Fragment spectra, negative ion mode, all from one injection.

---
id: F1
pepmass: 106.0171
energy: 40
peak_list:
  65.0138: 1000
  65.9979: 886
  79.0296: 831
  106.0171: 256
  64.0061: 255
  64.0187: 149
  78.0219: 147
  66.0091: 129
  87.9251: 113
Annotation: No confident match or formula. The spectrum may be mixed. Observed at 1031 s.

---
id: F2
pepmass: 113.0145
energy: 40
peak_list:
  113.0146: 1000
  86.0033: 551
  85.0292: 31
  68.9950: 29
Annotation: Tentative composition C7HN2-. Confidence 0.64. Observed at 1029 s.

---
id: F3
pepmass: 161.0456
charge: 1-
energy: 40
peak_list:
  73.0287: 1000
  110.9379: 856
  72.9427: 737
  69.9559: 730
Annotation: The ion is C6H9O5-. Another ion of the same compound would help confirm this. Some main peaks are unassigned, so the spectrum may be mixed. Observed at 1039 s.

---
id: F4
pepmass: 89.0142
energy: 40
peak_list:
  89.0142: 1000  # precursor
  62.0030: 146  # C4N- (loss of HCN)
  52.6632: 15
Annotation: Tentative composition C5HN2-. Possibly formed in the source. Confidence 0.85. Observed at 1045 s.

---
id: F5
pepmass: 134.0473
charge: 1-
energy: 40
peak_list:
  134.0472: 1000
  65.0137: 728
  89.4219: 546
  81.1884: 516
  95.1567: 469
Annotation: Tentative composition C5H4N5-. This scan alone may not settle the call. The spectrum may be mixed. Observed at 1036 s.

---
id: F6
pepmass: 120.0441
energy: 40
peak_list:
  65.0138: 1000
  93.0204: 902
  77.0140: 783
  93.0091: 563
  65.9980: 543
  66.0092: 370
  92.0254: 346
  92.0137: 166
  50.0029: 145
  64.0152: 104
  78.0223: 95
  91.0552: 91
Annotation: No annotation. The spectrum may be mixed. Observed at 1030 s.

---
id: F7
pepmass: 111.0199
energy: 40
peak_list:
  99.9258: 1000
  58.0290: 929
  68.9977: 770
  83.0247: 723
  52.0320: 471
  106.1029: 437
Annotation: Tentative composition C4H3N2O2-. Some main peaks are unassigned, so the spectrum may be mixed. Observed at 1032 s.

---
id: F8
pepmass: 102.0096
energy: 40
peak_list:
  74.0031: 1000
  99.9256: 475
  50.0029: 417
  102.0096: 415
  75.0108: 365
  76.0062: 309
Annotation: Tentative composition C5N3-. Another ion of the same compound would help confirm this. Observed at 1030 s.

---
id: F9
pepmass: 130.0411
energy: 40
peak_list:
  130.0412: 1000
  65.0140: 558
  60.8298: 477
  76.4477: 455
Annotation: Tentative composition C7H4N3-. This scan alone may not settle the call. Observed at 1036 s.

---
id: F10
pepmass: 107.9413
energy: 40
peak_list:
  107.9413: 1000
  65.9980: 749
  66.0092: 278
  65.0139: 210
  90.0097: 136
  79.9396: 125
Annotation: Tentative composition C2Cl2N-. The spectrum may be mixed. Observed at 1035 s.

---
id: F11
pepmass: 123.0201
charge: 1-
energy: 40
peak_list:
  79.0298: 1000  # C4H3N2- (loss of CO2)
  54.4220: 237
  51.1703: 205
Annotation: Likely formula C5H4N2O2 ([M-H]-, ion C5H3N2O2-). This scan alone may not settle the call. Confidence 0.79. Observed at 1040 s.

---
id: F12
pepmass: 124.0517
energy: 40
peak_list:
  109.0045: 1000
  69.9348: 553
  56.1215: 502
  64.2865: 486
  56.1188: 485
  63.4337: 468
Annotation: The ion is C5H6N3O-. This scan alone may not settle the call. Some main peaks are unassigned, so the spectrum may be mixed. The spectrum may be mixed. Observed at 1033 s.

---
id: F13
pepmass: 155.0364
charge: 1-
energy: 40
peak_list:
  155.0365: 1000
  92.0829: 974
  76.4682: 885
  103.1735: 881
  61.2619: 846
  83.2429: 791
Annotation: The ion is C8H3N4-. This scan alone may not settle the call. Some main peaks are unassigned, so the spectrum may be mixed. Observed at 1034 s.

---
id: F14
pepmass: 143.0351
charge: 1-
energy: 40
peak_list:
  113.0245: 1000  # C5H5O3- (loss of CH2O)
  143.0349: 181  # precursor
  85.0292: 170  # C4H5O2- (loss of C2H2O2)
Annotation: Tentative composition C6H7O4-. Confidence 0.88. Observed at 1034 s.

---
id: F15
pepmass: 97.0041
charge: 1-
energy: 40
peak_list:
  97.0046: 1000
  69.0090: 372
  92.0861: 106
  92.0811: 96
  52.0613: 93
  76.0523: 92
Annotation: Losses from the precursor: CO to 69.0090. Observed at 1033 s.

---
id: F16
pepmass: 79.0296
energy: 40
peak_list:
  79.0297: 1000  # precursor
  64.0060: 758  # C3N2-•
  77.0141: 219
  55.0082: 44
Annotation: Tentative composition C4H3N2-. Confidence 0.73. The spectrum may be mixed. Observed at 1037 s.

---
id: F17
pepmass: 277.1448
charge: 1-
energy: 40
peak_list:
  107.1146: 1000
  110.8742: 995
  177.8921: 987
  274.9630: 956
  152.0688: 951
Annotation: Tentative composition C16H21O4-. Some main peaks are unassigned, so the spectrum may be mixed. Observed at 1045 s.

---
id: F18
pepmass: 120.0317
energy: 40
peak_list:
  120.0315: 1000  # precursor
  93.0204: 475
  77.0140: 345
  65.0138: 337  # C3HN2- (loss of CHN3)
  65.9978: 323
  66.0088: 290
  93.0091: 253
  50.0028: 145
  92.0253: 88
  92.0147: 45
  52.0186: 42
  55.0309: 36
Annotation: Likely formula C4H3N5 ([M-H]-, ion C4H2N5-). This scan alone may not settle the call. Confidence 0.76. The spectrum may be mixed. Observed at 1030 s.
Ranked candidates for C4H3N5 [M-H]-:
  2H-triazolo[4,5-d]pyrimidine, c1ncc2n[nH]nc2n1: 0.29
  something else: 0.71

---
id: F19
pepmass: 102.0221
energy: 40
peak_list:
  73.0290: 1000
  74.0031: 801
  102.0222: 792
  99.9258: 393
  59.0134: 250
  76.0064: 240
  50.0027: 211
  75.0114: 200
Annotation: No confident match or formula. The spectrum may be mixed. Observed at 1031 s.

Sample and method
Sample origin: Canis lupus familiaris
Mass spectrometer: Thermo Q Exactive Orbitrap
Preparation in this study: Serum (100 µL) precipitated with 8:1:1 acetonitrile:methanol:acetone, dried, reconstituted in 0.1% formic acid; reversed-phase C18-PFP UHPLC, Q Exactive Orbitrap, positive and negative ESI separate injections.
Run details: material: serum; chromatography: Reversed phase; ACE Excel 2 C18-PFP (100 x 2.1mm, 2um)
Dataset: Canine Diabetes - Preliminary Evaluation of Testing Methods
